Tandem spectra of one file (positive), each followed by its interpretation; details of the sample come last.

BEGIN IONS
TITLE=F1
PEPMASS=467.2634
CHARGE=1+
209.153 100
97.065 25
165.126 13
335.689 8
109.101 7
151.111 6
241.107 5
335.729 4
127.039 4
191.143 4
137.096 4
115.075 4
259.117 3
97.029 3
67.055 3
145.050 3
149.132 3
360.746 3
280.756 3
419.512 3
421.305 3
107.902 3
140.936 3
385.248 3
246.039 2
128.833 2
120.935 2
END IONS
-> Best ion formula, uncertain: C25H39O8+. RT 6.7 min.
Peak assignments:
  97.065 C6H9O+
  109.101 C8H13+
  127.039 C6H7O3+
  151.111 C10H15O+
  191.143 C13H19O+
  209.153 C13H21O2+
  241.107 C12H17O5+

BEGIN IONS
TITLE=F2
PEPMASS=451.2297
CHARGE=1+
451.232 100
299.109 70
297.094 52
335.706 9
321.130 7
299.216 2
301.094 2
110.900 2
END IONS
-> Best ion formula, uncertain: C22H36NaO8+. RT 6.6 min.
Peak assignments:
  297.094 C12H18NaO7+
  299.109 C12H20NaO7+
  321.130 C15H22NaO6+
  451.232 precursor

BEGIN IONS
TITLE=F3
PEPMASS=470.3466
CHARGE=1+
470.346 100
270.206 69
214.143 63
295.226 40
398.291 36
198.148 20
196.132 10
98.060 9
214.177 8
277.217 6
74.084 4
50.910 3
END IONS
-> Candidate ion formulas, none certain: C26H48NO6+, score 0.77. Assuming C26H48NO6+: fragments: 398.291 C22H40NO5+, 295.226 C18H31O3+, 277.217 C18H29O2+, 270.206 C15H28NO3+, 214.143 C11H20NO3+, 198.148 C11H20NO2+, 98.060 C5H8NO+. RT 6.8 min.

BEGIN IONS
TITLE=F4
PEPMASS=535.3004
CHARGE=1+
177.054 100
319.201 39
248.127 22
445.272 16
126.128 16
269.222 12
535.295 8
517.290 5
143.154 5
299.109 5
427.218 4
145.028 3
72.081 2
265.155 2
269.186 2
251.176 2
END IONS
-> C28H43N2O8+; most likely C28H42N2O8 as [M+H]+. No structure assigned. RT 6.7 min.
Peak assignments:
  126.128 C8H16N+
  143.154 C8H19N2+
  177.054 C10H9O3+
  248.127 C14H18NO3+
  269.222 C15H29N2O2+
  319.201 C18H27N2O3+
  445.272 C25H37N2O5+
  517.290 C28H41N2O7+

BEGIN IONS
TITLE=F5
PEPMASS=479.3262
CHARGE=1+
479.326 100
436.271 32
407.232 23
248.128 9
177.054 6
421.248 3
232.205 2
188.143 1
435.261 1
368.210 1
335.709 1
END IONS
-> Candidate ion formulas, none certain: C30H43N2O3+, score 0.54. If right, neutral C30H42N2O3, [M+H]+. Assuming C30H43N2O3+: fragment formulas: 421.248 C26H33N2O3+, 407.232 C25H31N2O3+, 248.128 C14H18NO3+, 232.205 C16H26N+, 188.143 C13H18N+, 177.054 C10H9O3+. RT 6.7 min.

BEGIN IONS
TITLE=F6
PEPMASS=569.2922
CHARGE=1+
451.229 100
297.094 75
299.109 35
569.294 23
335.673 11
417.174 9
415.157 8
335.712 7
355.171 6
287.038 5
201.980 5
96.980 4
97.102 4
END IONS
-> Best ion formula, uncertain: C29H45O11+. This scan alone may not settle the call. RT 6.8 min.

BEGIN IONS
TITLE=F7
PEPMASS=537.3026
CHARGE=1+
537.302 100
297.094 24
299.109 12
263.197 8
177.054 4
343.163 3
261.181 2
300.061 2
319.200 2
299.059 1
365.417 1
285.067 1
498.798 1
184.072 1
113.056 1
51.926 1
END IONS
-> No annotation. RT 6.8 min.

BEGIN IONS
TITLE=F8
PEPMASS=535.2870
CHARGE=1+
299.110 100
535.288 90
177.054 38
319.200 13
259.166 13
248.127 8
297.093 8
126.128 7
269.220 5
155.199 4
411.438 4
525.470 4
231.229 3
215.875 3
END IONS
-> Best ion formula, uncertain: C29H43O9+. This scan alone may not settle the call. RT 6.7 min.

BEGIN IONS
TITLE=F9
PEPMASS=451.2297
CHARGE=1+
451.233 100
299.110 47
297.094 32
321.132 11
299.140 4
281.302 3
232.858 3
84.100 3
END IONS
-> Best ion formula, uncertain: C22H36NaO8+. RT 6.7 min.
Peak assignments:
  297.094 C12H18NaO7+
  299.110 C12H20NaO7+
  321.132 C15H22NaO6+
  451.233 precursor

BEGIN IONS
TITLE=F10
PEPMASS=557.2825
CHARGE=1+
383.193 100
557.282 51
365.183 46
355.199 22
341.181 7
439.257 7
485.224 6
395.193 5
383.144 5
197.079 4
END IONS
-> Best ion formula, uncertain: C28H42N2NaO8+. This ion alone may not settle the call. RT 6.8 min.
Peak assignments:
  355.199 C19H28N2NaO3+
  365.183 C20H26N2NaO3+
  383.193 C20H28N2NaO4+
  395.193 C21H28N2NaO4+
  439.257 C24H36N2NaO4+
  485.224 C24H34N2NaO7+
  557.282 precursor

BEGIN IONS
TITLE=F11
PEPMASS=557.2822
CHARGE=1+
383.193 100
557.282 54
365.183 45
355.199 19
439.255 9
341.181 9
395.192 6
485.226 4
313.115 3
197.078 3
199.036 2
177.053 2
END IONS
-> Best ion formula, uncertain: C28H42N2NaO8+. This ion alone may not settle the call. RT 6.8 min.
Peak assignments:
  355.199 C19H28N2NaO3+
  365.183 C20H26N2NaO3+
  383.193 C20H28N2NaO4+
  439.255 C24H36N2NaO4+
  557.282 precursor

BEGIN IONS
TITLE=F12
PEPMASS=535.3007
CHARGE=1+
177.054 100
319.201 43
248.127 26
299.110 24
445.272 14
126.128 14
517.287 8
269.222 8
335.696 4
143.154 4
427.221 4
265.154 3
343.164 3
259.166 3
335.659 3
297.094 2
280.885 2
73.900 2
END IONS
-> C28H43N2O8+; most likely C28H42N2O8 as [M+H]+. No structure assigned. RT 6.8 min.
Peak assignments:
  126.128 C8H16N+
  143.154 C8H19N2+
  177.054 C10H9O3+
  248.127 C14H18NO3+
  269.222 C15H29N2O2+
  319.201 C18H27N2O3+
  445.272 C25H37N2O5+

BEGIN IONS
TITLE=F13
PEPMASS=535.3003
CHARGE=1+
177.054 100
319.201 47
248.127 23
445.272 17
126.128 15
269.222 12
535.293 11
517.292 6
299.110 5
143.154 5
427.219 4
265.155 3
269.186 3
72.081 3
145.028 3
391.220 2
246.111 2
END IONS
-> C28H43N2O8+; most likely C28H42N2O8 as [M+H]+. No structure assigned. RT 6.8 min.
Peak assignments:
  126.128 C8H16N+
  143.154 C8H19N2+
  177.054 C10H9O3+
  248.127 C14H18NO3+
  269.222 C15H29N2O2+
  319.201 C18H27N2O3+
  445.272 C25H37N2O5+
  517.292 C28H41N2O7+

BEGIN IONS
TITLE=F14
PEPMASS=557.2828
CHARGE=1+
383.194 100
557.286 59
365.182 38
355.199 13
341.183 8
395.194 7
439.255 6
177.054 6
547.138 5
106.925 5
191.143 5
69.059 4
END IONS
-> Best ion formula, uncertain: C28H42N2NaO8+. This ion alone may not settle the call. RT 6.8 min.
Peak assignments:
  177.054 C10H9O3+
  191.143 C13H19O+
  341.183 C18H26N2NaO3+
  355.199 C19H28N2NaO3+
  383.194 C20H28N2NaO4+
  395.194 C21H28N2NaO4+
  557.286 precursor

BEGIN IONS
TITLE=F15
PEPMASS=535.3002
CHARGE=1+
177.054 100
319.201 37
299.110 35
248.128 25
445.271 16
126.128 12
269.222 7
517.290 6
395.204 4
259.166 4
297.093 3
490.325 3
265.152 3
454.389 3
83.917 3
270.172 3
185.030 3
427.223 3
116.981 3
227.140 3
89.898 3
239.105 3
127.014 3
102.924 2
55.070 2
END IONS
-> C28H43N2O8+; most likely C28H42N2O8 as [M+H]+. No structure assigned. RT 6.8 min.
Peak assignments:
  126.128 C8H16N+
  177.054 C10H9O3+
  248.128 C14H18NO3+
  269.222 C15H29N2O2+
  319.201 C18H27N2O3+
  445.271 C25H37N2O5+
  517.290 C28H41N2O7+

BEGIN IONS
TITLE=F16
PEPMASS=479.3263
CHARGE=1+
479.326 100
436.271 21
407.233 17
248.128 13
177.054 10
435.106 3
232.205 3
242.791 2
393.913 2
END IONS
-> Candidate ion formulas, none certain: C30H43N2O3+, score 0.52. If right, neutral C30H42N2O3, [M+H]+. Assuming C30H43N2O3+: fragments: 407.233 C25H31N2O3+, 248.128 C14H18NO3+, 232.205 C16H26N+, 177.054 C10H9O3+. RT 6.7 min.

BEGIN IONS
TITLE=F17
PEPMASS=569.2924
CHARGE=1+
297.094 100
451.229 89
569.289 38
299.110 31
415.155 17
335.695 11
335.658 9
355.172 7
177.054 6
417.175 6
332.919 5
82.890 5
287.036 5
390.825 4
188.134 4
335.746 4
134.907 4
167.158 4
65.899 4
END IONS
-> Best ion formula, uncertain: C29H45O11+. This scan alone may not settle the call. RT 6.8 min.

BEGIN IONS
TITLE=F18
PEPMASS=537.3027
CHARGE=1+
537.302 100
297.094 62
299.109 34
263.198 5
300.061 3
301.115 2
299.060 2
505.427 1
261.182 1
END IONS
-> Candidate ion formulas, none certain: C25H49N2O6S2+, score 0.09. RT 6.9 min.

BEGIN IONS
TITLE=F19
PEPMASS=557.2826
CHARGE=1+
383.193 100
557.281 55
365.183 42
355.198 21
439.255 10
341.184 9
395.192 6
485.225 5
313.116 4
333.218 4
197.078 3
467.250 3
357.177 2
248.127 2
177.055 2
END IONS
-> Best ion formula, uncertain: C28H42N2NaO8+. This ion alone may not settle the call. RT 6.7 min.
Peak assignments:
  341.184 C18H26N2NaO3+
  355.198 C19H28N2NaO3+
  365.183 C20H26N2NaO3+
  383.193 C20H28N2NaO4+
  439.255 C24H36N2NaO4+
  485.225 C24H34N2NaO7+
  557.281 precursor

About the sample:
Organism or sample type: Celtis occidentalis
Mass spectrometer: Orbitrap Fusion
Study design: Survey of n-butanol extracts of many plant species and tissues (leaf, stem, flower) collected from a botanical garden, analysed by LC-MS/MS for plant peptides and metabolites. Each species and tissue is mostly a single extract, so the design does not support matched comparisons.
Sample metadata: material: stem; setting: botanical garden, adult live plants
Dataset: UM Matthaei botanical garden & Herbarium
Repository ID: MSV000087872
